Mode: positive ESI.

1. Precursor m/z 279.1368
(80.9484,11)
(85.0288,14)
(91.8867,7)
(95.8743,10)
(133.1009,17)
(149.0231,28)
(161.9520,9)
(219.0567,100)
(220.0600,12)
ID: Ranked ion formulas (unconfirmed): C11H23N2O4S+ (60% of fragment height). If right, neutral C11H22N2O4S, [M+H]+. Assuming C11H23N2O4S+: assigned ions: 149.0231 C8H5O3+, 133.1009 C10H13+, 85.0288 C4H5O2+. Eluted at 2.2 min.

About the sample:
Sample origin: Homo sapiens
Acquired on: Q Exactive
Material: blood plasma
Title: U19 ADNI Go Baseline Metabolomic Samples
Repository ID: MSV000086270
